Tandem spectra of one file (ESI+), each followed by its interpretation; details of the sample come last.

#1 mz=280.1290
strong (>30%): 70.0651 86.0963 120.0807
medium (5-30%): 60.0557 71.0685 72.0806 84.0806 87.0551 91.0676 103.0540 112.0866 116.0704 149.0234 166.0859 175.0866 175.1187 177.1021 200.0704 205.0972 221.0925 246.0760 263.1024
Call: Likely asparaginyl-phenylalanine, NC(=O)CC(N)C(=O)NC(Cc1ccccc1)C(=O)O or a close isomer (C13H17N3O4, [M+H]+). Likely class: Carboxylic acids and derivatives. Estimated probability 0.83. tR 2.9 min.
Ranked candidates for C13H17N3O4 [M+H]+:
0.83 asparaginyl-phenylalanine, NC(=O)CC(N)C(=O)NC(Cc1ccccc1)C(=O)O
0.17 none of these
Peaks:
m/z 263.1024 C13H15N2O4+ loss of NH3
m/z 221.0925 C11H13N2O3+ loss of C2H5NO
m/z 205.0972 C11H13N2O2+ loss of C2H5NO2
m/z 200.0704 C12H10NO2+ loss of CH8N2O2
m/z 177.1021 C10H13N2O+
m/z 175.0866 C10H11N2O+
m/z 166.0859 C9H12NO2+
m/z 149.0234 C8H5O3+
m/z 120.0807 C8H10N+
m/z 116.0704 C5H10NO2+
m/z 112.0866 C5H10N3+
m/z 103.0540 C8H7+
m/z 87.0551 C3H7N2O+
m/z 86.0963 C5H12N+
m/z 84.0806 C5H10N+
m/z 72.0806 C4H10N+
m/z 70.0651 C4H8N+

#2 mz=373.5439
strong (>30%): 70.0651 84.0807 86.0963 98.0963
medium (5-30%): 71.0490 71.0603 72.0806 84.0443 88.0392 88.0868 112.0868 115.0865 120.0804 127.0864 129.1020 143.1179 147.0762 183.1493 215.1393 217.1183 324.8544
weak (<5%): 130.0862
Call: Fragments with one fitting formula: 147.0762 C5H11N2O3+, 143.1179 C7H15N2O+, 129.1020 C6H13N2O+, 127.0864 C6H11N2O+, 120.0804 C8H10N+, 115.0865 C5H11N2O+, 112.0868 C5H10N3+, 98.0963 C6H12N+, 88.0868 C3H10N3+, 88.0392 C3H6NO2+, 86.0963 C5H12N+, 84.0807 C5H10N+, 84.0443 C4H6NO+, 72.0806 C4H10N+, 71.0603 C3H7N2+, 71.0490 C4H7O+, 70.0651 C4H8N+. tR 3.0 min.

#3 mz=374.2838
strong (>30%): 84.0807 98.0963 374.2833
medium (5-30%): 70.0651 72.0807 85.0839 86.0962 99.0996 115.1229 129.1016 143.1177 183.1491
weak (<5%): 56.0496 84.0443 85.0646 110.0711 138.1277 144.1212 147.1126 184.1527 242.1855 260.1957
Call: Likely formula C18H36N4O4 ([M+H]+, ion C18H37N4O4+). The selected precursor is its M+1 isotope peak. Estimated probability 0.88. tR 3.1 min.

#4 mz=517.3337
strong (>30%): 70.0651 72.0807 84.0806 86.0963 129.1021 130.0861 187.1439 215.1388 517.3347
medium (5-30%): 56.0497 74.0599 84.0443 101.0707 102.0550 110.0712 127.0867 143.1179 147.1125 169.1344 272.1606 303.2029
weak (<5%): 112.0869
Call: Best ion formula, uncertain: C23H45N6O7+. Estimated probability 0.67. tR 3.2 min.
Peaks:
m/z 517.3347 precursor
m/z 303.2029 C13H27N4O4+
m/z 272.1606 C12H22N3O4+
m/z 215.1388 C10H19N2O3+
m/z 187.1439 C9H19N2O2+
m/z 147.1125 C6H15N2O2+
m/z 143.1179 C7H15N2O+
m/z 130.0861 C6H12NO2+
m/z 129.1021 C6H13N2O+
m/z 127.0867 C6H11N2O+
m/z 112.0869 C5H10N3+
m/z 110.0712 C5H8N3+
m/z 102.0550 C4H8NO2+
m/z 101.0707 C4H9N2O+
m/z 86.0963 C5H12N+
m/z 84.0806 C5H10N+
m/z 84.0443 C4H6NO+
m/z 74.0599 C3H8NO+
m/z 72.0807 C4H10N+
m/z 70.0651 C4H8N+
m/z 56.0497 C3H6N+

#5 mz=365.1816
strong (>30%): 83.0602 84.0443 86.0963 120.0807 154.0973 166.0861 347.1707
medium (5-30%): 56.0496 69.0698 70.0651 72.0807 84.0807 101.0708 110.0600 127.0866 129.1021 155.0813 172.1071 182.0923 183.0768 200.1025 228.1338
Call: Likely Gln-Ala-Phe, CC(NC(=O)C(N)CCC(N)=O)C(=O)NC(Cc1ccccc1)C(=O)O or a close isomer (C17H24N4O5, [M+H]+). Likely class: Polypeptides. Estimated probability 0.73. tR 3.3 min.
Ranked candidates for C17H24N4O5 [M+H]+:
0.73 Gln-Ala-Phe, CC(NC(=O)C(N)CCC(N)=O)C(=O)NC(Cc1ccccc1)C(=O)O
0.27 none of these
Peaks:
m/z 347.1707 C17H23N4O4+ loss of H2O
m/z 228.1338 C10H18N3O3+
m/z 200.1025 C8H14N3O3+
m/z 183.0768 C8H11N2O3+
m/z 182.0923 C8H12N3O2+
m/z 172.1071 C7H14N3O2+
m/z 166.0861 C9H12NO2+
m/z 155.0813 C7H11N2O2+
m/z 154.0973 C7H12N3O+
m/z 129.1021 C6H13N2O+
m/z 127.0866 C6H11N2O+
m/z 120.0807 C8H10N+
m/z 110.0600 C6H8NO+
m/z 101.0708 C4H9N2O+
m/z 86.0963 C5H12N+
m/z 84.0807 C5H10N+
m/z 84.0443 C4H6NO+
m/z 83.0602 C4H7N2+
m/z 72.0807 C4H10N+
m/z 70.0651 C4H8N+
m/z 69.0698 C5H9+
m/z 56.0496 C3H6N+

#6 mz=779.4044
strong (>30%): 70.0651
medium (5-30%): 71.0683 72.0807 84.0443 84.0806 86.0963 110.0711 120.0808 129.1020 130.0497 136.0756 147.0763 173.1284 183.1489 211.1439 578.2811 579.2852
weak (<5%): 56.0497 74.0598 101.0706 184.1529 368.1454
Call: Fragments with one fitting formula: 173.1284 C8H17N2O2+, 147.0763 C5H11N2O3+, 136.0756 C8H10NO+, 130.0497 C5H8NO3+, 129.1020 C6H13N2O+, 120.0808 C8H10N+, 110.0711 C5H8N3+, 86.0963 C5H12N+, 84.0806 C5H10N+, 84.0443 C4H6NO+, 72.0807 C4H10N+, 70.0651 C4H8N+. tR 3.9 min.

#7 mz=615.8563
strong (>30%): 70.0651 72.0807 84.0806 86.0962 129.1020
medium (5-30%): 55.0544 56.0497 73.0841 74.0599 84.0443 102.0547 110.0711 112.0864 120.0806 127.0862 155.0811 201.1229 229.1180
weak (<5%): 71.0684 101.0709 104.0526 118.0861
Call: Fragments with one fitting formula: 155.0811 C7H11N2O2+, 129.1020 C6H13N2O+, 127.0862 C6H11N2O+, 120.0806 C8H10N+, 112.0864 C5H10N3+, 110.0711 C5H8N3+, 102.0547 C4H8NO2+, 86.0962 C5H12N+, 84.0806 C5H10N+, 84.0443 C4H6NO+, 74.0599 C3H8NO+, 72.0807 C4H10N+, 70.0651 C4H8N+, 56.0497 C3H6N+, 55.0544 C4H7+. tR 4.3 min.

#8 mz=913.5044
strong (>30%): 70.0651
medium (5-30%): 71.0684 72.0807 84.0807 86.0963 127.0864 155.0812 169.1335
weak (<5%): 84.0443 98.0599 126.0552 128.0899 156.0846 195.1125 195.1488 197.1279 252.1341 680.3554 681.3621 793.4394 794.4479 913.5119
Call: Fragments with one fitting formula: 169.1335 C9H17N2O+, 155.0812 C7H11N2O2+, 127.0864 C6H11N2O+, 86.0963 C5H12N+, 84.0807 C5H10N+, 72.0807 C4H10N+, 70.0651 C4H8N+. tR 4.3 min.

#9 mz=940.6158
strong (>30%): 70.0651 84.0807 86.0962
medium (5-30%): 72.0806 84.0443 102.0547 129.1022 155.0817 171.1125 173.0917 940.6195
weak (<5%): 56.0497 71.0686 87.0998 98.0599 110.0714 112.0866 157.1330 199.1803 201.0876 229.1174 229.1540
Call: Fragments with one fitting formula: 173.0917 C7H13N2O3+, 171.1125 C8H15N2O2+, 155.0817 C7H11N2O2+, 129.1022 C6H13N2O+, 102.0547 C4H8NO2+, 86.0962 C5H12N+, 84.0807 C5H10N+, 84.0443 C4H6NO+, 72.0806 C4H10N+, 70.0651 C4H8N+. tR 4.3 min.

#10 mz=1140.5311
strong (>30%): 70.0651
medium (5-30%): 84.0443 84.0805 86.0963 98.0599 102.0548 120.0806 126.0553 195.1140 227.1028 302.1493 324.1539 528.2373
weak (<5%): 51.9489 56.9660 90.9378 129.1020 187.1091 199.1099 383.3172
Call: Fragments with one fitting formula: 126.0553 C6H8NO2+, 120.0806 C8H10N+, 102.0548 C4H8NO2+, 98.0599 C5H8NO+, 86.0963 C5H12N+, 84.0805 C5H10N+, 84.0443 C4H6NO+, 70.0651 C4H8N+. tR 4.5 min.

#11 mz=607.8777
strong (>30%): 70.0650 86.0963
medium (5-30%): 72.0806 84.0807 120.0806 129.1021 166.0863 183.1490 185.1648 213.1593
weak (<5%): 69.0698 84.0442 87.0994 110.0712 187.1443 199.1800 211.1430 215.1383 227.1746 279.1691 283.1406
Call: Fragments with one fitting formula: 166.0863 C9H12NO2+, 129.1021 C6H13N2O+, 120.0806 C8H10N+, 86.0963 C5H12N+, 84.0807 C5H10N+, 72.0806 C4H10N+, 70.0650 C4H8N+. tR 4.6 min.

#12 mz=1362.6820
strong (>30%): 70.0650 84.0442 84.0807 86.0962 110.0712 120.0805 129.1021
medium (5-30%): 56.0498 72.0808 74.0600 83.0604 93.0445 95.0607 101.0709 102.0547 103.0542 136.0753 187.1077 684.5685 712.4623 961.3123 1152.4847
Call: Fragments with one fitting formula: 136.0753 C8H10NO+, 129.1021 C6H13N2O+, 120.0805 C8H10N+, 110.0712 C5H8N3+, 103.0542 C8H7+, 102.0547 C4H8NO2+, 101.0709 C4H9N2O+, 95.0607 C5H7N2+, 93.0445 C5H5N2+, 86.0962 C5H12N+, 84.0807 C5H10N+, 84.0442 C4H6NO+, 83.0604 C4H7N2+, 74.0600 C3H8NO+, 72.0808 C4H10N+, 70.0650 C4H8N+, 56.0498 C3H6N+. tR 4.7 min.

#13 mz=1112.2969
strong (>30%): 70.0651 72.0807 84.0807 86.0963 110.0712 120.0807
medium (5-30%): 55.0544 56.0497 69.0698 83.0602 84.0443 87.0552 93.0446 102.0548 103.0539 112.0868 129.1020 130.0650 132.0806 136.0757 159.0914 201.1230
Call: Fragments with one fitting formula: 159.0914 C10H11N2+, 136.0757 C8H10NO+, 132.0806 C9H10N+, 130.0650 C9H8N+, 129.1020 C6H13N2O+, 120.0807 C8H10N+, 112.0868 C5H10N3+, 110.0712 C5H8N3+, 103.0539 C8H7+, 102.0548 C4H8NO2+, 93.0446 C5H5N2+, 87.0552 C3H7N2O+, 86.0963 C5H12N+, 84.0807 C5H10N+, 84.0443 C4H6NO+, 83.0602 C4H7N2+, 72.0807 C4H10N+, 70.0651 C4H8N+, 69.0698 C5H9+, 56.0497 C3H6N+, 55.0544 C4H7+. tR 4.8 min.

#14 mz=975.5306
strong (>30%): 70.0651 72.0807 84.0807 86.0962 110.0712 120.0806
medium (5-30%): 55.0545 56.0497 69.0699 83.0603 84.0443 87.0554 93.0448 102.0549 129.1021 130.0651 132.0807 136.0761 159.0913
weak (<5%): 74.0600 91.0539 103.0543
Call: Fragments with one fitting formula: 159.0913 C10H11N2+, 136.0761 C8H10NO+, 132.0807 C9H10N+, 130.0651 C9H8N+, 129.1021 C6H13N2O+, 120.0806 C8H10N+, 110.0712 C5H8N3+, 102.0549 C4H8NO2+, 93.0448 C5H5N2+, 87.0554 C3H7N2O+, 86.0962 C5H12N+, 84.0807 C5H10N+, 84.0443 C4H6NO+, 83.0603 C4H7N2+, 72.0807 C4H10N+, 70.0651 C4H8N+, 69.0699 C5H9+, 56.0497 C3H6N+, 55.0545 C4H7+. tR 4.8 min.

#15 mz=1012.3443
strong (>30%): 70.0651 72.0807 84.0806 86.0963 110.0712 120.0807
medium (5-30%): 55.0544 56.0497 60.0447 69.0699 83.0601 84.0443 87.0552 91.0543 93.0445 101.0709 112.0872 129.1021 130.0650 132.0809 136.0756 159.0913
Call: Fragments with one fitting formula: 159.0913 C10H11N2+, 136.0756 C8H10NO+, 132.0809 C9H10N+, 130.0650 C9H8N+, 129.1021 C6H13N2O+, 120.0807 C8H10N+, 110.0712 C5H8N3+, 101.0709 C4H9N2O+, 93.0445 C5H5N2+, 91.0543 C7H7+, 87.0552 C3H7N2O+, 86.0963 C5H12N+, 84.0806 C5H10N+, 84.0443 C4H6NO+, 83.0601 C4H7N2+, 72.0807 C4H10N+, 70.0651 C4H8N+, 69.0699 C5H9+, 60.0447 C2H6NO+, 56.0497 C3H6N+, 55.0544 C4H7+. tR 4.8 min.

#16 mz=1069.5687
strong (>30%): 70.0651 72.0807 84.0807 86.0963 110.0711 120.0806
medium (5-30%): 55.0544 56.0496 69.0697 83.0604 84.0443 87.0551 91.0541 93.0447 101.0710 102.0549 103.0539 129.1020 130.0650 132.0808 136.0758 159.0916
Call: Fragments with one fitting formula: 159.0916 C10H11N2+, 136.0758 C8H10NO+, 132.0808 C9H10N+, 130.0650 C9H8N+, 129.1020 C6H13N2O+, 120.0806 C8H10N+, 110.0711 C5H8N3+, 103.0539 C8H7+, 102.0549 C4H8NO2+, 101.0710 C4H9N2O+, 93.0447 C5H5N2+, 91.0541 C7H7+, 87.0551 C3H7N2O+, 86.0963 C5H12N+, 84.0807 C5H10N+, 84.0443 C4H6NO+, 83.0604 C4H7N2+, 72.0807 C4H10N+, 70.0651 C4H8N+, 69.0697 C5H9+, 56.0496 C3H6N+, 55.0544 C4H7+. tR 4.8 min.

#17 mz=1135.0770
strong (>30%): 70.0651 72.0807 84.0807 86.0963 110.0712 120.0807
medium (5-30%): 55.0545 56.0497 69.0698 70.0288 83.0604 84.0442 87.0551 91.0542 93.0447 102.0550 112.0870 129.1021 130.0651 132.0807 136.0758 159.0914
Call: Fragments with one fitting formula: 159.0914 C10H11N2+, 136.0758 C8H10NO+, 132.0807 C9H10N+, 130.0651 C9H8N+, 129.1021 C6H13N2O+, 120.0807 C8H10N+, 112.0870 C5H10N3+, 110.0712 C5H8N3+, 102.0550 C4H8NO2+, 93.0447 C5H5N2+, 91.0542 C7H7+, 87.0551 C3H7N2O+, 86.0963 C5H12N+, 84.0807 C5H10N+, 84.0442 C4H6NO+, 83.0604 C4H7N2+, 72.0807 C4H10N+, 70.0651 C4H8N+, 70.0288 C3H4NO+, 69.0698 C5H9+, 56.0497 C3H6N+, 55.0545 C4H7+. tR 4.8 min.

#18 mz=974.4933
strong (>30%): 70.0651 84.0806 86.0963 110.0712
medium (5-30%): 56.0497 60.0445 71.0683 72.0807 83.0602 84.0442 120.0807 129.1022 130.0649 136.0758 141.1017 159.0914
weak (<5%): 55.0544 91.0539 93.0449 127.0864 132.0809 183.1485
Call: Fragments with one fitting formula: 159.0914 C10H11N2+, 141.1017 C7H13N2O+, 136.0758 C8H10NO+, 130.0649 C9H8N+, 129.1022 C6H13N2O+, 120.0807 C8H10N+, 110.0712 C5H8N3+, 86.0963 C5H12N+, 84.0806 C5H10N+, 84.0442 C4H6NO+, 83.0602 C4H7N2+, 72.0807 C4H10N+, 70.0651 C4H8N+, 60.0445 C2H6NO+, 56.0497 C3H6N+. tR 4.8 min.

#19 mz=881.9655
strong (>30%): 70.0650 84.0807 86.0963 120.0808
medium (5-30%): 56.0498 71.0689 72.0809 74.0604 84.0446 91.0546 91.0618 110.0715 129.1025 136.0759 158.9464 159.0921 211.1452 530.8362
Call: Fragments with one fitting formula: 159.0921 C10H11N2+, 136.0759 C8H10NO+, 129.1025 C6H13N2O+, 120.0808 C8H10N+, 91.0546 C7H7+, 86.0963 C5H12N+, 84.0807 C5H10N+, 84.0446 C4H6NO+, 74.0604 C3H8NO+, 72.0809 C4H10N+, 70.0650 C4H8N+, 56.0498 C3H6N+. tR 4.8 min.

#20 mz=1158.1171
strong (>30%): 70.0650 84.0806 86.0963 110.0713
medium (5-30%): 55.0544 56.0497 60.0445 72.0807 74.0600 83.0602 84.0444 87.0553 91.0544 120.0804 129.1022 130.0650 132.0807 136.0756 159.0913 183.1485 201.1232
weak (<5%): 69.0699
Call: Fragments with one fitting formula: 159.0913 C10H11N2+, 136.0756 C8H10NO+, 132.0807 C9H10N+, 130.0650 C9H8N+, 129.1022 C6H13N2O+, 120.0804 C8H10N+, 110.0713 C5H8N3+, 91.0544 C7H7+, 87.0553 C3H7N2O+, 86.0963 C5H12N+, 84.0806 C5H10N+, 84.0444 C4H6NO+, 83.0602 C4H7N2+, 74.0600 C3H8NO+, 72.0807 C4H10N+, 70.0650 C4H8N+, 60.0445 C2H6NO+, 56.0497 C3H6N+, 55.0544 C4H7+. tR 4.8 min.

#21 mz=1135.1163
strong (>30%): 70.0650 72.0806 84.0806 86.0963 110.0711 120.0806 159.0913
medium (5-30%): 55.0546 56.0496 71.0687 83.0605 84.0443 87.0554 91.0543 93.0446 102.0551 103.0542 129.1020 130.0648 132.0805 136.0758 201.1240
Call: Fragments with one fitting formula: 159.0913 C10H11N2+, 136.0758 C8H10NO+, 132.0805 C9H10N+, 130.0648 C9H8N+, 129.1020 C6H13N2O+, 120.0806 C8H10N+, 110.0711 C5H8N3+, 103.0542 C8H7+, 102.0551 C4H8NO2+, 93.0446 C5H5N2+, 91.0543 C7H7+, 87.0554 C3H7N2O+, 86.0963 C5H12N+, 84.0806 C5H10N+, 84.0443 C4H6NO+, 83.0605 C4H7N2+, 72.0806 C4H10N+, 70.0650 C4H8N+, 56.0496 C3H6N+, 55.0546 C4H7+. tR 4.9 min.

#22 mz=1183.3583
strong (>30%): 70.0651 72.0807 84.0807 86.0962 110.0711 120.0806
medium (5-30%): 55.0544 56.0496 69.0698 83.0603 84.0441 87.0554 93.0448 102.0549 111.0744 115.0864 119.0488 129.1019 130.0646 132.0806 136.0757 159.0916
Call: Fragments with one fitting formula: 159.0916 C10H11N2+, 136.0757 C8H10NO+, 132.0806 C9H10N+, 130.0646 C9H8N+, 129.1019 C6H13N2O+, 120.0806 C8H10N+, 115.0864 C5H11N2O+, 110.0711 C5H8N3+, 102.0549 C4H8NO2+, 93.0448 C5H5N2+, 87.0554 C3H7N2O+, 86.0962 C5H12N+, 84.0807 C5H10N+, 84.0441 C4H6NO+, 83.0603 C4H7N2+, 72.0807 C4H10N+, 70.0651 C4H8N+, 69.0698 C5H9+, 56.0496 C3H6N+, 55.0544 C4H7+. tR 4.9 min.

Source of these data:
Species: Mus musculus
MS platform: Q Exactive
Extract: 70% methanol
Material: duodenum
Genotype: Baat knockout
Dataset: BAAT knockout mouse metabolome
Repository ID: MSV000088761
